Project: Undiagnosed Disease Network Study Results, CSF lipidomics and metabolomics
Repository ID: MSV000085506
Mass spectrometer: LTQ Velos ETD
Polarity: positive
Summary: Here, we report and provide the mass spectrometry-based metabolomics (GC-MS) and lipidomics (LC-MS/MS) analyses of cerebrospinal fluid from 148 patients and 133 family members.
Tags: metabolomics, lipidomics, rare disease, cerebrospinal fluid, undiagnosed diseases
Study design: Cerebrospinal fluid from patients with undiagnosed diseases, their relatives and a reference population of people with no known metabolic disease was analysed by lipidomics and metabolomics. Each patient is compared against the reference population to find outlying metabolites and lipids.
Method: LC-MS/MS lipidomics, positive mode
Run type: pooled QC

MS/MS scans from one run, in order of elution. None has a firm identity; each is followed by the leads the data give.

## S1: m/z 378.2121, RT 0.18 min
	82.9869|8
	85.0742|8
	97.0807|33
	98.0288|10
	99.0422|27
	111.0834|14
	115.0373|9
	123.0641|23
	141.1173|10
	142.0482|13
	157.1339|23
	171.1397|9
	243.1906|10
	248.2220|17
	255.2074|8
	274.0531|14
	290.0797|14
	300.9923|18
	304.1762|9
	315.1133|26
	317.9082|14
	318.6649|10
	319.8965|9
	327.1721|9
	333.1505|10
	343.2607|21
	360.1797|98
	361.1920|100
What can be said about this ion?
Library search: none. No formula scored well. By mass alone: 157.1339 C8H17N2O+.

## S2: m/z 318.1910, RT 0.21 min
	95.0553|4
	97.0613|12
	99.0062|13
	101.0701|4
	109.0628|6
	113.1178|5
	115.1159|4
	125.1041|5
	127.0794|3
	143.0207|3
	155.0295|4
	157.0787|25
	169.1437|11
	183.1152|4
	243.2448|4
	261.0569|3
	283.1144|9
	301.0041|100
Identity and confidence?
Ion formula C15H28NO6+; adduct and structure open. A better scan would help confirm this. Some main peaks are unassigned, so the spectrum may be mixed.

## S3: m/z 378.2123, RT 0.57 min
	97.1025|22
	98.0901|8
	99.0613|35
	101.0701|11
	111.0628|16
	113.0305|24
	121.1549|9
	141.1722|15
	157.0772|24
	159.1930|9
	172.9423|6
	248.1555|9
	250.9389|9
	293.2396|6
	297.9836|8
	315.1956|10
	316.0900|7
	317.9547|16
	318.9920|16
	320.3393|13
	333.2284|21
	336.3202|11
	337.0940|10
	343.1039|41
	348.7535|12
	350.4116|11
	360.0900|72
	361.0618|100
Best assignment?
Best ion formula, uncertain: C17H32NO8+. A better scan would help confirm this. Some main peaks are unassigned, so the spectrum may be mixed.

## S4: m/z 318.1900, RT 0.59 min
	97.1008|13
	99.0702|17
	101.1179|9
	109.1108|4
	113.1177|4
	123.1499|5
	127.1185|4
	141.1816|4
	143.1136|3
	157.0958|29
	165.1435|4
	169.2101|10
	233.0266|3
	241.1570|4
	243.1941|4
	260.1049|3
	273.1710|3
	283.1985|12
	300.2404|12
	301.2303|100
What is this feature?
Ion formula C15H28NO6+; adduct and structure open. A better scan would help confirm this. Some main peaks are unassigned, so the spectrum may be mixed.

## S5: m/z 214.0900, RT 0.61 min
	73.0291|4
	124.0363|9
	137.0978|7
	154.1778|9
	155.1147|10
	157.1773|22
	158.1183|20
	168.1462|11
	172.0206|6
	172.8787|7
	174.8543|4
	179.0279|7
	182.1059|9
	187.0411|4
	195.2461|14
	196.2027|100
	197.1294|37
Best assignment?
Best ion formula, uncertain: C10H16NO2S+. A better scan would help confirm this. Some main peaks are unassigned, so the spectrum may be mixed.

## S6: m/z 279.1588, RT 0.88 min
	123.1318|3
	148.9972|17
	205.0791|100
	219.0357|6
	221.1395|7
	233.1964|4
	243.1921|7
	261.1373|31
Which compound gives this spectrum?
Ion formula C16H23O4+; adduct and structure open. A better scan would help confirm this. Some main peaks are unassigned, so the spectrum may be mixed.

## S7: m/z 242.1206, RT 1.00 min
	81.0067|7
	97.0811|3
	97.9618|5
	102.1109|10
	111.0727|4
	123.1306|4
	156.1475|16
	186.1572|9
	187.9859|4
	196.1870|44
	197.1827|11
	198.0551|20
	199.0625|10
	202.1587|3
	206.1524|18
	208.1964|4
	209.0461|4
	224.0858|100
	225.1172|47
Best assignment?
Best ion formula, uncertain: C12H20NO2S+.
Fragment ions: 225.1172: C12H19NOS+• | 224.0858: C12H16O2S+•

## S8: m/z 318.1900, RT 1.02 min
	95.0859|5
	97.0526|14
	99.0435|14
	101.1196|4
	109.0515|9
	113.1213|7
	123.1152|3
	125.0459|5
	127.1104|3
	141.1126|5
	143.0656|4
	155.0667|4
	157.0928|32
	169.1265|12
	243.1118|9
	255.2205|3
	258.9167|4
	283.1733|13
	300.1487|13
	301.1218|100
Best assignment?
Ion formula C15H28NO6+; adduct and structure open. A better scan would help confirm this. Some main peaks are unassigned, so the spectrum may be mixed.

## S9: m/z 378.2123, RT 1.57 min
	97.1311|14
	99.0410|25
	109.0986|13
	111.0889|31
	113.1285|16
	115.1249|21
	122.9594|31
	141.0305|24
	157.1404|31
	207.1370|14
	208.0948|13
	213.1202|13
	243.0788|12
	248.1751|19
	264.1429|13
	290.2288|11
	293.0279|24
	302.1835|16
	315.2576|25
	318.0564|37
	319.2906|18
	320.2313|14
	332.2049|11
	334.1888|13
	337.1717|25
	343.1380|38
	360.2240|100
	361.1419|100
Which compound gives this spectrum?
Best ion formula, uncertain: C17H32NO8+. A better scan would help confirm this. Some main peaks are unassigned, so the spectrum may be mixed.

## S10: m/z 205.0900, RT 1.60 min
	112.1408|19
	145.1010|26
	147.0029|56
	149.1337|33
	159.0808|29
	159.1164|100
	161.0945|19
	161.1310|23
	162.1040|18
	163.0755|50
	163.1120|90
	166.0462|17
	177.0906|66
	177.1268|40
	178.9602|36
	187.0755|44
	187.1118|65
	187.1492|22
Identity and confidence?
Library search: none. No formula scored well. By mass alone: 159.1164 C12H15+, 145.1010 C11H13+.

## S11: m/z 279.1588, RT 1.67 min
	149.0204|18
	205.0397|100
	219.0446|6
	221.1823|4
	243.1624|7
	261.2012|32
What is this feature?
Ion formula C16H23O4+; adduct and structure open. A better scan would help confirm this. Some main peaks are unassigned, so the spectrum may be mixed.

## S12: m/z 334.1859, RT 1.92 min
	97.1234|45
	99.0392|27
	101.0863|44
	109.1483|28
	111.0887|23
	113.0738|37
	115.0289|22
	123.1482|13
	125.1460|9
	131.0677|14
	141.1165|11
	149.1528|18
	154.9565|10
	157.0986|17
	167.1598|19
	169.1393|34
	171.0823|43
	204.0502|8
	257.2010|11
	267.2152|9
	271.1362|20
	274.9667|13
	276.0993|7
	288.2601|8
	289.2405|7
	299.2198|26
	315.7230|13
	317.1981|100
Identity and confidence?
Ion formula C15H28NO7+; adduct and structure open. A better scan would help confirm this. Some main peaks are unassigned, so the spectrum may be mixed.

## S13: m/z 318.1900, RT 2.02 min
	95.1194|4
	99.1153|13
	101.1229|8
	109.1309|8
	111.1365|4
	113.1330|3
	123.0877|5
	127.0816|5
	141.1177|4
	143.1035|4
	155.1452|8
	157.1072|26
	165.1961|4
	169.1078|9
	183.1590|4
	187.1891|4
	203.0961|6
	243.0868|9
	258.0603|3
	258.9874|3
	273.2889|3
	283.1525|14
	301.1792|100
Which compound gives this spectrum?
Ion formula C15H28NO6+; adduct and structure open. A better scan would help confirm this. Some main peaks are unassigned, so the spectrum may be mixed.

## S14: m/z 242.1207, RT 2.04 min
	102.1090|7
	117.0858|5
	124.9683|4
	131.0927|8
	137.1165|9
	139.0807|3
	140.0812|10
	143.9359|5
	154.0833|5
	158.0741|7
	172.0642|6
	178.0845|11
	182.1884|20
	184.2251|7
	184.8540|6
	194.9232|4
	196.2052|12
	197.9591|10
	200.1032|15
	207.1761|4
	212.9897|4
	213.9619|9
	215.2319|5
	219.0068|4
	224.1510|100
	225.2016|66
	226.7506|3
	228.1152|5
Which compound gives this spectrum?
Best ion formula, uncertain: C12H20NO2S+. A better scan would help confirm this. Some main peaks are unassigned, so the spectrum may be mixed.

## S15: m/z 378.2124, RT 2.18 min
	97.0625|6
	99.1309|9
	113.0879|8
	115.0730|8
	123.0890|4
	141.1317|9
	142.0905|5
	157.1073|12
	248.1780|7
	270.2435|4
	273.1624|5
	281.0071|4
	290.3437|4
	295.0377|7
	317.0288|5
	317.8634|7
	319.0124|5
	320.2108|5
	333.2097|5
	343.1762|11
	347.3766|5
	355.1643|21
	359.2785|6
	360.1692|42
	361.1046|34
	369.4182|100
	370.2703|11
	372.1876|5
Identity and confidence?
Best ion formula, uncertain: C17H32NO8+. A better scan would help confirm this. Some main peaks are unassigned, so the spectrum may be mixed.

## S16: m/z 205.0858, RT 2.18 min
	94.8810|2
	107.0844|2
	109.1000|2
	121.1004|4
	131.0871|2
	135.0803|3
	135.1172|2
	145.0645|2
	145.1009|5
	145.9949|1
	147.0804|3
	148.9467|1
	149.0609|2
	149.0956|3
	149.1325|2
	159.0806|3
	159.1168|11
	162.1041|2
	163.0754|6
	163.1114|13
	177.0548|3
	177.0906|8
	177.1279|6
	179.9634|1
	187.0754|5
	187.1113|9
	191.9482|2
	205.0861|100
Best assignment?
Best ion formula, uncertain: C12H13O3+.

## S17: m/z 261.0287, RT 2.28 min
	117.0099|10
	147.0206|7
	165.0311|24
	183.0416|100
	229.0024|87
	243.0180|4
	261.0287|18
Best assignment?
Reads as metal adduct ion.

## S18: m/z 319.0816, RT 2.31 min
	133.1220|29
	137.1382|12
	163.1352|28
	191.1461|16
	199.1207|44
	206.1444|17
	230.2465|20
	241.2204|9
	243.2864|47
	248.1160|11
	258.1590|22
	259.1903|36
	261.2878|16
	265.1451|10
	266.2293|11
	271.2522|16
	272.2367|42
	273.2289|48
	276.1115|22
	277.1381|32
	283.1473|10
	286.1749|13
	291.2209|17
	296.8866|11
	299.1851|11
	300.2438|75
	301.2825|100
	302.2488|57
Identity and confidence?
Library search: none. No formula scored well.

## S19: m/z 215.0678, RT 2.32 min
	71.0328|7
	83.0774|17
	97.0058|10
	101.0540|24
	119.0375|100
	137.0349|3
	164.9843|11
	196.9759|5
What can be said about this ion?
Best ion formula, uncertain: C11H12NaO3+. A better scan would help confirm this. Some main peaks are unassigned, so the spectrum may be mixed.
